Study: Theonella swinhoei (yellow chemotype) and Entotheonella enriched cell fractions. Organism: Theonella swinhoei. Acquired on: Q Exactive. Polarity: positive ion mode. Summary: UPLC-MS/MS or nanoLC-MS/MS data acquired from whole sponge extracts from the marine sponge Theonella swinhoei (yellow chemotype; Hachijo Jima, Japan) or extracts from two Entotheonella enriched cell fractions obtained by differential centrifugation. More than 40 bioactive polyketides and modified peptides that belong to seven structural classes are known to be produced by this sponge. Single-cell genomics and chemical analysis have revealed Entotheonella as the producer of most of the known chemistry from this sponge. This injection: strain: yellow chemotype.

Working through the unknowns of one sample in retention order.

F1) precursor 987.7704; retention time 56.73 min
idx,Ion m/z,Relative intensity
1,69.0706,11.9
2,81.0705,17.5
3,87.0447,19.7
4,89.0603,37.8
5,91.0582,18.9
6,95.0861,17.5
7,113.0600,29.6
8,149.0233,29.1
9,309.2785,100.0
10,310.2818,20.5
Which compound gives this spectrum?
Fragments with one fitting formula: 89.0603 C4H9O2+, 87.0447 C4H7O2+, 81.0705 C6H9+, 69.0706 C5H9+. No formula scored well. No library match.

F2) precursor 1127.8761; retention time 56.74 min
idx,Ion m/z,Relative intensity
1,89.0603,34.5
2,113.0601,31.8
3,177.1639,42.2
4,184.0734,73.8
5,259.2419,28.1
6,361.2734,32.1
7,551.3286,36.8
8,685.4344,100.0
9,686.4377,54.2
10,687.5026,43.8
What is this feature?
Fragments with one fitting formula: 89.0603 C4H9O2+. No formula scored well. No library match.

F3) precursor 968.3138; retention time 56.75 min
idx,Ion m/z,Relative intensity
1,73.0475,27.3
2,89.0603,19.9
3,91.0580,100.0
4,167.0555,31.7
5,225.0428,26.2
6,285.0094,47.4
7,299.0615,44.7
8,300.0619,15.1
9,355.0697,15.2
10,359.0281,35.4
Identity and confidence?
Likely siloxane background ion. (p = 0.95)

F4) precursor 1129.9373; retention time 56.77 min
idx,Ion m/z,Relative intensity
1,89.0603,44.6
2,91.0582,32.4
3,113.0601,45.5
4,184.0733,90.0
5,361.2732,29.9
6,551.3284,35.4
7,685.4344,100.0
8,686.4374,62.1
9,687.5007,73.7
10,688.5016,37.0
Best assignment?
Fragments with one fitting formula: 89.0603 C4H9O2+. No formula scored well. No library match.

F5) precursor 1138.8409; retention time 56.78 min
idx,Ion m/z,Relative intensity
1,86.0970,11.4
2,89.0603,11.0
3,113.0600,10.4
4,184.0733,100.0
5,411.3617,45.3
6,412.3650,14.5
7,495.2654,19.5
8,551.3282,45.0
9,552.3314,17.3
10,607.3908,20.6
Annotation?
Fragments with one fitting formula: 89.0603 C4H9O2+, 86.0970 C5H12N+. No formula scored well. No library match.

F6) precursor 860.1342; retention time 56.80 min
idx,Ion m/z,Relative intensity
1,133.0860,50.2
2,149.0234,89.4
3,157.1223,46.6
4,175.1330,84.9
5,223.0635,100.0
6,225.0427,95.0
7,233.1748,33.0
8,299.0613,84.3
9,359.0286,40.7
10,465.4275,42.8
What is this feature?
Likely siloxane background ion. (p = 0.95)

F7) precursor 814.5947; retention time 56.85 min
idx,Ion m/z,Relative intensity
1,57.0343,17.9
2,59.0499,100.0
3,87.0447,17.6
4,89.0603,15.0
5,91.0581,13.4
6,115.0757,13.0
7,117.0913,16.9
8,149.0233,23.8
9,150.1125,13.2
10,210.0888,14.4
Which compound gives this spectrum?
Fragments with one fitting formula: 150.1125 C6H16NO3+, 89.0603 C4H9O2+, 87.0447 C4H7O2+, 59.0499 C3H7O+, 57.0343 C3H5O+. No formula scored well. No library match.

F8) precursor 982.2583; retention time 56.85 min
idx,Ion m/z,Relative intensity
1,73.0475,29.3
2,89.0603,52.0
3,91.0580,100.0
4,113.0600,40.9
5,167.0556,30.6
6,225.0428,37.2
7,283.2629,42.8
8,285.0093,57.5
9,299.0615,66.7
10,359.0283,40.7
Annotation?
Fragments with one fitting formula: 89.0603 C4H9O2+. No formula scored well. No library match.

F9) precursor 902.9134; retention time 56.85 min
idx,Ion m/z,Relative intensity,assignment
1,71.0863,51.9,C5H11+
2,75.0447,100.0,C3H7O2+
3,81.0705,13.6,C6H9+
4,85.1018,38.8,C6H13+
5,87.0446,20.1,C4H7O2+
6,89.0603,25.3,
7,93.0552,94.7,C3H9O3+
8,95.0860,13.0,C7H11+
9,113.0601,20.4,C6H9O2+
10,117.0913,14.6,C6H13O2+
What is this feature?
Tentative composition C56H120NO6+. This ion alone may not settle the call. (p = 0.52)

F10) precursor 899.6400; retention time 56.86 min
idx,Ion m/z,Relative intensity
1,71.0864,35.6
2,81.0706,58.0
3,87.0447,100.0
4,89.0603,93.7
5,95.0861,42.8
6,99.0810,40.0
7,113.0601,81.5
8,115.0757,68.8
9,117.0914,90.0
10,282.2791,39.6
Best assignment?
Fragments with one fitting formula: 89.0603 C4H9O2+, 87.0447 C4H7O2+, 81.0706 C6H9+, 71.0864 C5H11+. No formula scored well. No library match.

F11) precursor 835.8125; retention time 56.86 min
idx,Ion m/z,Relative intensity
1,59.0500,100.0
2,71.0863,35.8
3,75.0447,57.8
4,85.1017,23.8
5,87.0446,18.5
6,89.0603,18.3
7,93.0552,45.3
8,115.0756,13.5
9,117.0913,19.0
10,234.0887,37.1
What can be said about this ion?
Fragments with one fitting formula: 89.0603 C4H9O2+, 87.0446 C4H7O2+, 85.1017 C6H13+, 75.0447 C3H7O2+, 71.0863 C5H11+, 59.0500 C3H7O+. No formula scored well. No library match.

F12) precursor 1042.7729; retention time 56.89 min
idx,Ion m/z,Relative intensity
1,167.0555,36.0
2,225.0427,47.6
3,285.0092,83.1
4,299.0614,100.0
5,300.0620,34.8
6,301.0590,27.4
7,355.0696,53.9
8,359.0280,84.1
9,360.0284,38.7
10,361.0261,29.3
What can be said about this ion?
Likely siloxane background ion. (p = 0.95)

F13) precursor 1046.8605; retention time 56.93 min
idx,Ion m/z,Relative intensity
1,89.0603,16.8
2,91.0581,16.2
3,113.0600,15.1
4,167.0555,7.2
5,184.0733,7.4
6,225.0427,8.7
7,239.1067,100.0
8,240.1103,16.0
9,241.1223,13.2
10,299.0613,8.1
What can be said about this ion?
Fragments with one fitting formula: 89.0603 C4H9O2+. No formula scored well. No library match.

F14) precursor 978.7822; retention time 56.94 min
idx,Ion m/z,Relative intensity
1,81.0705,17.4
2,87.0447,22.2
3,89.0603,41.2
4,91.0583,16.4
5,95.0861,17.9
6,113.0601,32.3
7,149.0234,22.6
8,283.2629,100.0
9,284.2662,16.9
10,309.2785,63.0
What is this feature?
Fragments with one fitting formula: 89.0603 C4H9O2+, 87.0447 C4H7O2+, 81.0705 C6H9+. No formula scored well. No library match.

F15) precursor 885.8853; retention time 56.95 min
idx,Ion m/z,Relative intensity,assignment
1,71.0863,66.9,C5H11+
2,75.0448,100.0,C3H7O2+
3,81.0706,24.3,C6H9+
4,85.1018,43.4,C6H13+
5,87.0447,30.4,C4H7O2+
6,89.0603,43.8,
7,93.0552,82.7,C3H9O3+
8,113.0601,33.3,C6H9O2+
9,117.0913,19.8,C6H13O2+
10,149.0234,22.1,
What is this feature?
A weak lead: MG O-25:0, C28H58O3, [2M+H]+. This ion alone may not settle the call. (p = 0.54)

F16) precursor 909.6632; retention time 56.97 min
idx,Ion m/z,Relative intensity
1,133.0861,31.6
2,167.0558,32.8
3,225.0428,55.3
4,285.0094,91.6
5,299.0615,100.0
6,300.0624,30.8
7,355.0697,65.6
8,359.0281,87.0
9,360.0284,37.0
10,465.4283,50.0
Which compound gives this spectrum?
Likely siloxane background ion. (p = 0.95)

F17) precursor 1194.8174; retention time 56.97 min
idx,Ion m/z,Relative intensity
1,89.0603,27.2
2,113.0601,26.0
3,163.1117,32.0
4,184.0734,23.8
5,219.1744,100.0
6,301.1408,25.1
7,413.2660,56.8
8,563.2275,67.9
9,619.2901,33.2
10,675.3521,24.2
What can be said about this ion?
Fragments with one fitting formula: 89.0603 C4H9O2+. No formula scored well. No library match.

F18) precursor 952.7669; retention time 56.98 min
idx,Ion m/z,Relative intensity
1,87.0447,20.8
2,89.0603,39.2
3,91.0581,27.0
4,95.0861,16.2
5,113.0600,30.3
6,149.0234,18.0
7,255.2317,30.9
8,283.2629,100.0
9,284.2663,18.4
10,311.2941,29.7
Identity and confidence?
Fragments with one fitting formula: 89.0603 C4H9O2+, 87.0447 C4H7O2+. No formula scored well. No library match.

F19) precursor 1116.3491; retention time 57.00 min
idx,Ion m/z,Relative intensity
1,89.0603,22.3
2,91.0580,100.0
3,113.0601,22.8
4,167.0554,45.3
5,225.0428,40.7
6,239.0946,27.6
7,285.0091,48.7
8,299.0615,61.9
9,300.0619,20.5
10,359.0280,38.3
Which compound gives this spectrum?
Likely siloxane background ion. (p = 0.95)

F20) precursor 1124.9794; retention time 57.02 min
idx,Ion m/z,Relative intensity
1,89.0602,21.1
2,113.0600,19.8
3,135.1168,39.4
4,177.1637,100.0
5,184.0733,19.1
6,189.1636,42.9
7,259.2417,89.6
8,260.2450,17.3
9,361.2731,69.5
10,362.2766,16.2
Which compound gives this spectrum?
Fragments with one fitting formula: 89.0602 C4H9O2+. No formula scored well. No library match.

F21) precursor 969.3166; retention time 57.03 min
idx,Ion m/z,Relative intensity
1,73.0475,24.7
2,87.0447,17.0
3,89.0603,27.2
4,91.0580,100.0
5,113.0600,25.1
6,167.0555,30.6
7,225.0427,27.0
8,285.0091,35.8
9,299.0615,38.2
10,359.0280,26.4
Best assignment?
Fragments with one fitting formula: 89.0603 C4H9O2+, 87.0447 C4H7O2+. No formula scored well. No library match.

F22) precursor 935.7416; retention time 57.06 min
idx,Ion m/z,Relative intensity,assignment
1,87.0447,19.9,C4H7O2+
2,89.0603,31.9,
3,91.0582,16.5,
4,95.0860,14.3,C7H11+
5,113.0601,24.7,C6H9O2+
6,225.0427,16.0,C10H9O6+
7,255.2317,40.7,C16H31O2+
8,283.2629,100.0,C18H35O2+
9,284.2663,19.0,
10,311.2941,35.7,C20H39O2+
Which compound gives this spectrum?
Tentative composition C54H104NaO10+. This spectrum alone may not be enough to confirm it. (p = 0.53)

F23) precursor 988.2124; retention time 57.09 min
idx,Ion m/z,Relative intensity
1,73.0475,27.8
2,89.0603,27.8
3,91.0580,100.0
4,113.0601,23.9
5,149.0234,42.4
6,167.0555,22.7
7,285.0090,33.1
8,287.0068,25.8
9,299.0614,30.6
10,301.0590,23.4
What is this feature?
Fragments with one fitting formula: 89.0603 C4H9O2+. No formula scored well. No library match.

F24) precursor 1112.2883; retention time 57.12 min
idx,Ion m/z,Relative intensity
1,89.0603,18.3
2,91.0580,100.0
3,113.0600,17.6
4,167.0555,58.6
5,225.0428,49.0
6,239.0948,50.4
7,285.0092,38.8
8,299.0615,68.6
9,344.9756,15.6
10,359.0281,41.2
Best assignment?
Likely siloxane background ion. (p = 0.95)

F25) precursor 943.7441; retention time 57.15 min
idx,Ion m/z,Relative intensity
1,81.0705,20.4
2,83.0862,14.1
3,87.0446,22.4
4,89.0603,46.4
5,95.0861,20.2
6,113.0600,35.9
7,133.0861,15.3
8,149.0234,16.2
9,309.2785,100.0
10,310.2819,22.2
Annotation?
Fragments with one fitting formula: 89.0603 C4H9O2+, 87.0446 C4H7O2+, 83.0862 C6H11+, 81.0705 C6H9+. No formula scored well. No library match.

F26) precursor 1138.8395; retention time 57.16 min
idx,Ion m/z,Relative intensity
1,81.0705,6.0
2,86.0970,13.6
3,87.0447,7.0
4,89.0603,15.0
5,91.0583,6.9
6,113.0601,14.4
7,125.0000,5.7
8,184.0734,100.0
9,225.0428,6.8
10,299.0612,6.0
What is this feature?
Fragments with one fitting formula: 89.0603 C4H9O2+, 87.0447 C4H7O2+, 86.0970 C5H12N+, 81.0705 C6H9+. No formula scored well. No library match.

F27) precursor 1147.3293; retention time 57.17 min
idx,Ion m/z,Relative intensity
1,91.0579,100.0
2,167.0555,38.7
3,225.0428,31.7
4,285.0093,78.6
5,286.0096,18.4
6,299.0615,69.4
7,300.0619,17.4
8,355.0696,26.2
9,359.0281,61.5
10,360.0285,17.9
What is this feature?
Likely siloxane background ion. (p = 0.95)

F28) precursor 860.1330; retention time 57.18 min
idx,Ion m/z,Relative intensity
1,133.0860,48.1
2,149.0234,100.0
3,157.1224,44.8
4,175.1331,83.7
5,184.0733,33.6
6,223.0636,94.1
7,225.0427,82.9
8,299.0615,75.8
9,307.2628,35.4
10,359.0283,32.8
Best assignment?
Likely siloxane background ion. (p = 0.95)

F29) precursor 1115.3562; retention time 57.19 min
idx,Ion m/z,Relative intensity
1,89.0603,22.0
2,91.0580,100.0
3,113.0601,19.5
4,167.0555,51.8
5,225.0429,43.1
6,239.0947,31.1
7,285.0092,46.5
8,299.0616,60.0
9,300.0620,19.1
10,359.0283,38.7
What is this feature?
Likely siloxane background ion. (p = 0.95)

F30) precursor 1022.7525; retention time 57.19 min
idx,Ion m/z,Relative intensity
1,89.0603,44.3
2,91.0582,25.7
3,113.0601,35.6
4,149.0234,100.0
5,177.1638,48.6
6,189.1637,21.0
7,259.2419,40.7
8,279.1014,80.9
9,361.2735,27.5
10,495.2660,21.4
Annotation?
Fragments with one fitting formula: 89.0603 C4H9O2+. No formula scored well. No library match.
